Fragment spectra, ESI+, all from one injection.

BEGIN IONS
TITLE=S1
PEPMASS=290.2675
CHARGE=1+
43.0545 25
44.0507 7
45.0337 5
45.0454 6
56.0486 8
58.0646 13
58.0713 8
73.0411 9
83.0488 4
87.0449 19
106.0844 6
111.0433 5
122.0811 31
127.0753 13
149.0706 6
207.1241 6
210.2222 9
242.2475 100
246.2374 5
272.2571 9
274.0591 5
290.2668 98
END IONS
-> Best ion formula, uncertain: C16H36NO3+. (p = 0.89).
Peak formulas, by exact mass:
- m/z 43.0545 C3H7+
- m/z 44.0507 C2H6N+
- m/z 45.0337 C2H5O+
- m/z 56.0486 C3H6N+
- m/z 58.0646 C3H8N+
- m/z 83.0488 C5H7O+
- m/z 87.0449 C4H7O2+
- m/z 122.0811 C4H12NO3+
- m/z 127.0753 C7H11O2+
- m/z 210.2222 C14H28N+ loss of C2H8O3
- m/z 242.2475 C15H32NO+ loss of CH4O2
- m/z 272.2571 C16H34NO2+ loss of H2O
- m/z 290.2668 C16H36NO3+ (precursor)

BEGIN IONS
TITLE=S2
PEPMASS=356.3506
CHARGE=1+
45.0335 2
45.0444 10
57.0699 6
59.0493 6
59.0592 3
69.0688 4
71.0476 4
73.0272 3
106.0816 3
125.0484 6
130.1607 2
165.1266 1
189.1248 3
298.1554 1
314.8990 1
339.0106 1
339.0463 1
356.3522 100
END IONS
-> Small ions: 73.0272 C3H5O2+, 69.0688 C5H9+, 59.0592 C2H7N2+, 59.0493 C3H7O+, 57.0699 C4H9+, 45.0335 C2H5O+. Formula: undetermined. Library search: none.

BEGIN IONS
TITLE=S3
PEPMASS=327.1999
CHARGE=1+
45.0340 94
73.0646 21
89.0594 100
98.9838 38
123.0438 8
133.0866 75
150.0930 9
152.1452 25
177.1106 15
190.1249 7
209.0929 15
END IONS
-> [M+H]+ of C14H30O8, probably heptaethylene glycol, OCCOCCOCCOCCOCCOCCOCCO. Likely class: Organooxygen compounds. (p = 0.88).
Peak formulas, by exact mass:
- m/z 45.0340 C2H5O+
- m/z 73.0646 C4H9O+
- m/z 89.0594 C4H9O2+ from *CCOCCO
- m/z 123.0438 C7H7O2+
- m/z 133.0866 C6H13O3+ from *CCOCCOCCO
- m/z 177.1106 C8H17O4+ from *CCOCCOCCOCCO
Chance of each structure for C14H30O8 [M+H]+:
- heptaethylene glycol, OCCOCCOCCOCCOCCOCCOCCO 0.88
- not listed 0.12

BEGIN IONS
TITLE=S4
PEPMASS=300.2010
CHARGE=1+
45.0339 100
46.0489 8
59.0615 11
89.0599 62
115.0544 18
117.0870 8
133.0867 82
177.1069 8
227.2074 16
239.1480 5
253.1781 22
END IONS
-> [M+NH4]+ of C12H26O7, probably Hexaethylene glycol, OCCOCCOCCOCCOCCOCCO. (p = 0.88).
Peak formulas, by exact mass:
- m/z 45.0339 C2H5O+
- m/z 89.0599 C4H9O2+ from *CCOCCO
- m/z 115.0544 C9H7+
- m/z 133.0867 C6H13O3+ from *CCOCCOCCO
- m/z 239.1480 C10H23O6+ from *OCCOCCOCCOCCOCCO
Chance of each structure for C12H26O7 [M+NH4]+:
- Hexaethylene glycol, OCCOCCOCCOCCOCCOCCO 0.88
- not listed 0.12

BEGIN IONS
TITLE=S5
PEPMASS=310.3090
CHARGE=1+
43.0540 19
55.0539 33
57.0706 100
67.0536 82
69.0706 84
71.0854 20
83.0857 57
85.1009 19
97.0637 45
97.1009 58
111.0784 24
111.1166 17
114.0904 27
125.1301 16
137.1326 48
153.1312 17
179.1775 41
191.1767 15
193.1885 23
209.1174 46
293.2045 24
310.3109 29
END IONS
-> C20H40NO+; most likely C20H39NO as [M+H]+. No structure assigned. (p = 0.84).
Peak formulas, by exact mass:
- m/z 43.0540 C3H7+
- m/z 55.0539 C4H7+
- m/z 57.0706 C4H9+
- m/z 67.0536 C5H7+
- m/z 69.0706 C5H9+
- m/z 71.0854 C5H11+
- m/z 83.0857 C6H11+
- m/z 85.1009 C6H13+
- m/z 97.0637 C6H9O+
- m/z 97.1009 C7H13+
- m/z 111.1166 C8H15+
- m/z 114.0904 C6H12NO+
- m/z 137.1326 C10H17+
- m/z 179.1775 C13H23+
- m/z 310.3109 C20H40NO+ (precursor)

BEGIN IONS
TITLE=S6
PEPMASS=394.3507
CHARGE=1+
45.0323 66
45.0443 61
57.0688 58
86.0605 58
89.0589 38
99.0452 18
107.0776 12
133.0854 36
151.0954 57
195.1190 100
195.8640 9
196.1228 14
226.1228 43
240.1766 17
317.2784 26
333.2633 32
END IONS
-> Small ions: 99.0452 C5H7O2+, 89.0589 C4H9O2+, 86.0605 C4H8NO+, 57.0688 C4H9+, 45.0323 C2H5O+. Formula: undetermined. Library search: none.

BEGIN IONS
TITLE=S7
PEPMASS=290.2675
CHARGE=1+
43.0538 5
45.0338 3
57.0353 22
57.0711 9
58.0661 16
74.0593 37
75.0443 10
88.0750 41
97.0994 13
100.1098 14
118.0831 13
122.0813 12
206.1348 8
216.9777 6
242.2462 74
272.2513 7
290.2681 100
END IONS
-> [M+H]+ of C16H35NO3; a weak lead is N,N-bis(2-hydroxyethyl)dodecan-1-amine oxide, CCCCCCCCCCCC[N+]([O-])(CCO)CCO or something close to it. (p = 0.52).
Peak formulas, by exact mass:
- m/z 43.0538 C3H7+
- m/z 45.0338 C2H5O+
- m/z 57.0711 C4H9+
- m/z 58.0661 C3H8N+
- m/z 74.0593 C3H8NO+
- m/z 75.0443 C3H7O2+
- m/z 88.0750 C4H10NO+
- m/z 97.0994 C7H13+
- m/z 122.0813 C4H12NO3+
- m/z 242.2462 C15H32NO+ loss of CH4O2
- m/z 290.2681 C16H36NO3+ (precursor)
Chance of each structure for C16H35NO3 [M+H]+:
- N,N-bis(2-hydroxyethyl)dodecan-1-amine oxide, CCCCCCCCCCCC[N+]([O-])(CCO)CCO 0.52
- not listed 0.48

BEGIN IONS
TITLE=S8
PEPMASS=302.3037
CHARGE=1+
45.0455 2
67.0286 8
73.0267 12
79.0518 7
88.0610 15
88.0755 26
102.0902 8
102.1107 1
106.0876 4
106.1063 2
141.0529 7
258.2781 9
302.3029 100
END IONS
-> Ion formula C18H40NO2+; adduct and structure open. (p = 0.92).
Peak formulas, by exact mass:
- m/z 73.0267 C3H5O2+
- m/z 88.0755 C4H10NO+
- m/z 102.0902 C5H12NO+
- m/z 106.0876 C4H12NO2+
- m/z 258.2781 C16H36NO+ loss of C2H4O
- m/z 302.3029 C18H40NO2+ (precursor)
Chance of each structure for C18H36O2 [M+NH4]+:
- stearic acid, CCCCCCCCCCCCCCCCCC(=O)O 0.30
- not listed 0.70

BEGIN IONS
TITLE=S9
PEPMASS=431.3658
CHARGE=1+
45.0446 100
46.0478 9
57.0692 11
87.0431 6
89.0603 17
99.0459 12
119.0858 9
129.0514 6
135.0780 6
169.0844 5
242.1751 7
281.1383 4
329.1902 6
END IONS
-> Small ions: 119.0858 C9H11+, 89.0603 C4H9O2+, 87.0431 C4H7O2+, 57.0692 C4H9+. Formula: undetermined. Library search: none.

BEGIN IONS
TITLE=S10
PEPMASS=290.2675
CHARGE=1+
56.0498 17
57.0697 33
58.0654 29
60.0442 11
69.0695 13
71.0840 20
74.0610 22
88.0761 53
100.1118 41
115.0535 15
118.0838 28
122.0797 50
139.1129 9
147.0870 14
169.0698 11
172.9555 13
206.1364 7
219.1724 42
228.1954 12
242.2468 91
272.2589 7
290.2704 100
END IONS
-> Best ion formula, uncertain: C16H36NO3+. (p = 0.86).
Peak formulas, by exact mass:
- m/z 56.0498 C3H6N+
- m/z 57.0697 C4H9+
- m/z 58.0654 C3H8N+
- m/z 60.0442 C2H6NO+
- m/z 69.0695 C5H9+
- m/z 71.0840 C5H11+
- m/z 74.0610 C3H8NO+
- m/z 88.0761 C4H10NO+
- m/z 100.1118 C6H14N+
- m/z 122.0797 C4H12NO3+
- m/z 139.1129 C9H15O+
- m/z 228.1954 C13H26NO2+ loss of C3H10O
- m/z 242.2468 C15H32NO+ loss of CH4O2
- m/z 272.2589 C16H34NO2+ loss of H2O
- m/z 290.2704 C16H36NO3+ (precursor)

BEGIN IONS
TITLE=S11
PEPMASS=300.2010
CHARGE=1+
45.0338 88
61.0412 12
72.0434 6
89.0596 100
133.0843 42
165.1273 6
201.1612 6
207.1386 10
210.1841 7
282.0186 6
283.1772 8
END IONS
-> [M+NH4]+ of C12H26O7, probably Hexaethylene glycol, OCCOCCOCCOCCOCCOCCO. (p = 0.89).
Peak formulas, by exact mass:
- m/z 45.0338 C2H5O+
- m/z 89.0596 C4H9O2+ from *CCOCCO
- m/z 133.0843 C6H13O3+ from *CCOCCOCCO
- m/z 165.1273 C11H17O+
- m/z 283.1772 C12H27O7+ loss of NH3
Chance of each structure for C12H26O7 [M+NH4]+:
- Hexaethylene glycol, OCCOCCOCCOCCOCCOCCO 0.89
- not listed 0.11

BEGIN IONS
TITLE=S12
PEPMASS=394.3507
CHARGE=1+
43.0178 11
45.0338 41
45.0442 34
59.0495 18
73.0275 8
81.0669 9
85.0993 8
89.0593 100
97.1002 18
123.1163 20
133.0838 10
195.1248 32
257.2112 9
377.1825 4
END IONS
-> C21H48NO5+; most likely C21H44O5 as [M+NH4]+. No structure assigned. This scan alone may not settle the call. (p = 0.89).
Peak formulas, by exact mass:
- m/z 43.0178 C2H3O+
- m/z 45.0338 C2H5O+
- m/z 59.0495 C3H7O+
- m/z 73.0275 C3H5O2+
- m/z 97.1002 C7H13+
- m/z 123.1163 C9H15+
Chance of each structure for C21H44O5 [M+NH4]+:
- 2-[2-[2-(2-tridecoxyethoxy)ethoxy]ethoxy]ethanol, CCCCCCCCCCCCCOCCOCCOCCOCCO 0.14
- CCCCCCCCCCCC(C)OCCOCCOCCOCCO (in silico) 0.03
- not listed 0.83

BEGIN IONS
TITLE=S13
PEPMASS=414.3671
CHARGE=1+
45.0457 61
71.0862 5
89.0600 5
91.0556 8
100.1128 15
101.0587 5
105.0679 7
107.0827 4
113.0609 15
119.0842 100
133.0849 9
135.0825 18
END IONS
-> Ranked ion formulas (unconfirmed): C23H48N3O3+, score 0.59. Top candidate: [M+H]+ of C23H47N3O3. Under C23H48N3O3+: fragment formulas: 119.0842 C9H11+, 113.0609 C6H9O2+, 107.0827 C3H11N2O2+, 101.0587 C5H9O2+, 100.1128 C6H14N+, 91.0556 C7H7+, 71.0862 C5H11+. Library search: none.

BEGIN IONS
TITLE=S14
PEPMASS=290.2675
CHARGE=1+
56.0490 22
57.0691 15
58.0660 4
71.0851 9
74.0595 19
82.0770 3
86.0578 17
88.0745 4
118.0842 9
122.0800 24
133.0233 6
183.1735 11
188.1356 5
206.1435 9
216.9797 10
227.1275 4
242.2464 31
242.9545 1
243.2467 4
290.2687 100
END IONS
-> C16H36NO3+; most likely C16H35NO3 as [M+H]+. No structure assigned. (p = 0.86).
Peak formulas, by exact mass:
- m/z 56.0490 C3H6N+
- m/z 57.0691 C4H9+
- m/z 58.0660 C3H8N+
- m/z 71.0851 C5H11+
- m/z 74.0595 C3H8NO+
- m/z 88.0745 C4H10NO+
- m/z 122.0800 C4H12NO3+
- m/z 242.2464 C15H32NO+ loss of CH4O2
- m/z 290.2687 C16H36NO3+ (precursor)
Chance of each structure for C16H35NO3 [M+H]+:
- N,N-bis(2-hydroxyethyl)dodecan-1-amine oxide, CCCCCCCCCCCC[N+]([O-])(CCO)CCO 0.49
- not listed 0.51

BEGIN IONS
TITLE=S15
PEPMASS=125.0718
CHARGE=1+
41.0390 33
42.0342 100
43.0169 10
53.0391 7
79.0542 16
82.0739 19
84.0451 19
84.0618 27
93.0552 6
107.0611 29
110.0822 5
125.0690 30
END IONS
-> Best ion formula, uncertain: C6H9N2O+. (p = 0.67).
Peak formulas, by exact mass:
- m/z 41.0390 C3H5+ loss of C3H4N2O
- m/z 42.0342 C2H4N+ loss of C4H5NO
- m/z 43.0169 C2H3O+ loss of C4H6N2
- m/z 53.0391 C4H5+ loss of C2H4N2O
- m/z 84.0451 C4H6NO+ loss of C2H3N
- m/z 107.0611 C6H7N2+ loss of H2O

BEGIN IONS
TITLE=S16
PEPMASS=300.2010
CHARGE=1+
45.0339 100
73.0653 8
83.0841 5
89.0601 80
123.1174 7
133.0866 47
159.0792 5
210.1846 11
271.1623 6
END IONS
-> [M+NH4]+ of C12H26O7, probably Hexaethylene glycol, OCCOCCOCCOCCOCCOCCO. (p = 0.90).
Peak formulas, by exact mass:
- m/z 45.0339 C2H5O+
- m/z 73.0653 C4H9O+
- m/z 83.0841 C6H11+
- m/z 89.0601 C4H9O2+ from *CCOCCO
- m/z 123.1174 C9H15+
- m/z 133.0866 C6H13O3+ from *CCOCCOCCO
- m/z 159.0792 C11H11O+
Chance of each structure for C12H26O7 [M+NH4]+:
- Hexaethylene glycol, OCCOCCOCCOCCOCCOCCO 0.90
- not listed 0.10

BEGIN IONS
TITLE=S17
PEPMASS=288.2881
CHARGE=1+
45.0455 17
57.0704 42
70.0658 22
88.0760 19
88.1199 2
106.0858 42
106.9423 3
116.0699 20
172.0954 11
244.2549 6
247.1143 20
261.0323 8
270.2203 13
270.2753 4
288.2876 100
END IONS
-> Ion formula C17H38NO2+; adduct and structure open. (p = 0.94).
Peak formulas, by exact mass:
- m/z 57.0704 C4H9+
- m/z 70.0658 C4H8N+
- m/z 88.0760 C4H10NO+
- m/z 106.0858 C4H12NO2+
- m/z 288.2876 C17H38NO2+ (precursor)
Chance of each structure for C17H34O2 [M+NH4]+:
- Methyl hexadecanoate, CCCCCCCCCCCCCCCC(=O)OC 0.22
- FA 17:0, CCCCCCCCCCCCCCCCC(=O)O 0.06
- not listed 0.72

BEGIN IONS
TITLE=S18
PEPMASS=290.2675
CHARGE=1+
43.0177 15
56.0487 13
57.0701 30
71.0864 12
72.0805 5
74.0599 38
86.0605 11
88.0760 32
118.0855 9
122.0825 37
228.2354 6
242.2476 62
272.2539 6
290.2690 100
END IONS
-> C16H36NO3+; most likely C16H35NO3 as [M+H]+. No structure assigned. (p = 0.87).
Peak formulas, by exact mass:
- m/z 43.0177 C2H3O+
- m/z 56.0487 C3H6N+
- m/z 57.0701 C4H9+
- m/z 71.0864 C5H11+
- m/z 72.0805 C4H10N+
- m/z 74.0599 C3H8NO+
- m/z 86.0605 C4H8NO+
- m/z 88.0760 C4H10NO+
- m/z 118.0855 C5H12NO2+
- m/z 122.0825 C4H12NO3+
- m/z 242.2476 C15H32NO+ loss of CH4O2
- m/z 290.2690 C16H36NO3+ (precursor)
Chance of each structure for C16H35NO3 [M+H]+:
- N,N-bis(2-hydroxyethyl)dodecan-1-amine oxide, CCCCCCCCCCCC[N+]([O-])(CCO)CCO 0.49
- not listed 0.51

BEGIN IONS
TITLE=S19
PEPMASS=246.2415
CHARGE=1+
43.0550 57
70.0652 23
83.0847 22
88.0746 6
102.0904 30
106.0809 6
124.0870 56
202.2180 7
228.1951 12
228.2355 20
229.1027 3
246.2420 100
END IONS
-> C14H32NO2+; most likely C14H31NO2 as [M+H]+. No structure assigned. (p = 0.83).
Peak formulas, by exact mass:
- m/z 43.0550 C3H7+
- m/z 70.0652 C4H8N+
- m/z 83.0847 C6H11+
- m/z 88.0746 C4H10NO+
- m/z 102.0904 C5H12NO+
- m/z 202.2180 C12H28NO+ loss of C2H4O
- m/z 246.2420 C14H32NO2+ (precursor)
Chance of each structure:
- 2-[decyl(2-hydroxyethyl)amino]ethanol, CCCCCCCCCCN(CCO)CCO as [M+H]+ 0.34
- Myristic acid, CCCCCCCCCCCCCC(=O)O as [M+NH4]+ 0.19
- not listed 0.47

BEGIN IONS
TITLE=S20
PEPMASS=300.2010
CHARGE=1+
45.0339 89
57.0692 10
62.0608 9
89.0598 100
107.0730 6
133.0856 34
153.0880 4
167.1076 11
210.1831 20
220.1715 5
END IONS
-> [M+NH4]+ of C12H26O7, probably Hexaethylene glycol, OCCOCCOCCOCCOCCOCCO. (p = 0.88).
Peak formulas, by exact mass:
- m/z 45.0339 C2H5O+
- m/z 57.0692 C4H9+
- m/z 89.0598 C4H9O2+ from *CCOCCO
- m/z 133.0856 C6H13O3+ from *CCOCCOCCO
- m/z 167.1076 C10H15O2+
Chance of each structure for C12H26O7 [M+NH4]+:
- Hexaethylene glycol, OCCOCCOCCOCCOCCOCCO 0.88
- not listed 0.12

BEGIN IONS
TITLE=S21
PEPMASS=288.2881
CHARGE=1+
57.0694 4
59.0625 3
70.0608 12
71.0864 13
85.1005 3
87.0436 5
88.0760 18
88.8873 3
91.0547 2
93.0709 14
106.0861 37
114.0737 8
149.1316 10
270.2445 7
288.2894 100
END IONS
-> Ion formula C17H38NO2+; adduct and structure open. (p = 0.94).
Peak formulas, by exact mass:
- m/z 57.0694 C4H9+
- m/z 71.0864 C5H11+
- m/z 85.1005 C6H13+
- m/z 87.0436 C4H7O2+
- m/z 88.0760 C4H10NO+
- m/z 93.0709 C7H9+
- m/z 106.0861 C4H12NO2+
- m/z 149.1316 C11H17+
- m/z 288.2894 C17H38NO2+ (precursor)
Chance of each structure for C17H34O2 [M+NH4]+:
- Methyl hexadecanoate, CCCCCCCCCCCCCCCC(=O)OC 0.30
- FA 17:0, CCCCCCCCCCCCCCCCC(=O)O 0.13
- not listed 0.57

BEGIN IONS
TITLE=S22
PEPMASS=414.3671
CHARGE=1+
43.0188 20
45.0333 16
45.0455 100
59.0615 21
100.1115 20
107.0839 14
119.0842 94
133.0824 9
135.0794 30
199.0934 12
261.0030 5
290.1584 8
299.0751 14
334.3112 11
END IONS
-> Ranked ion formulas (unconfirmed): C23H48N3O3+, score 0.55. Top candidate: [M+H]+ of C23H47N3O3. Under C23H48N3O3+: main product ions: 334.3112 C22H40NO+, 135.0794 C9H11O+, 119.0842 C9H11+, 107.0839 C8H11+, 100.1115 C6H14N+, 59.0615 C2H7N2+, 45.0333 C2H5O+, 43.0188 C2H3O+. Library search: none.

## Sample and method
Organism or sample type: Homo sapiens
Mass spectrometer: 6545 Q-TOF LC/MS
Study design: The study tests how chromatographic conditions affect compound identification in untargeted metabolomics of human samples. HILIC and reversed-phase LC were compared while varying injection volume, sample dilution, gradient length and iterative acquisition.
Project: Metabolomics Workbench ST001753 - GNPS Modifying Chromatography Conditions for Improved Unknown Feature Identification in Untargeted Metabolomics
